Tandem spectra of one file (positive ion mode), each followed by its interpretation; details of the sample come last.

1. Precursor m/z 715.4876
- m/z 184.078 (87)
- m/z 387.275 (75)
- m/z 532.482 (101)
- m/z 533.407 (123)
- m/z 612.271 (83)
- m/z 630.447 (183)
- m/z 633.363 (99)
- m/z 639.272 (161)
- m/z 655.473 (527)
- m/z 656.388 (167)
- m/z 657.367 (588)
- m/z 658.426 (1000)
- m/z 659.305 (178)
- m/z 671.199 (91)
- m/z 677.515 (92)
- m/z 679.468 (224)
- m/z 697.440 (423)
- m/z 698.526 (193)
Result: Ion formula probably C44H68NaO6+. Eluted at 484 s.

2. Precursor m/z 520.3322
- m/z 128.953 (69)
- m/z 131.070 (47) C6H11O3+
- m/z 133.086 (1000) C6H13O3+
- m/z 177.112 (252) C8H17O4+
- m/z 264.269 (108) C18H34N+
- m/z 280.263 (91) C18H34NO+
- m/z 502.498 (258)
Result: Likely undecaethylene glycol, OCCOCCOCCOCCOCCOCCOCCOCCOCCOCCOCCO (C22H46O12, [M+NH4]+). Likely class: Organooxygen compounds. Confidence 0.84. Eluted at 149 s.
Candidates for C22H46O12 [M+NH4]+, with the chance of each: undecaethylene glycol, OCCOCCOCCOCCOCCOCCOCCOCCOCCOCCOCCO (0.84); not listed (0.16)

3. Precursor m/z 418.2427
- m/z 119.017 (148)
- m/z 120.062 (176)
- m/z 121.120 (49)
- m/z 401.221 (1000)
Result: Composition C20H36NO8+; not identified further. This scan alone may not settle the call. Eluted at 214 s.

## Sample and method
Source: Homo sapiens
Method: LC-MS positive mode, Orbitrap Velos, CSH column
Material: plasma
Extract: modified Folch chloroform/methanol
Dataset: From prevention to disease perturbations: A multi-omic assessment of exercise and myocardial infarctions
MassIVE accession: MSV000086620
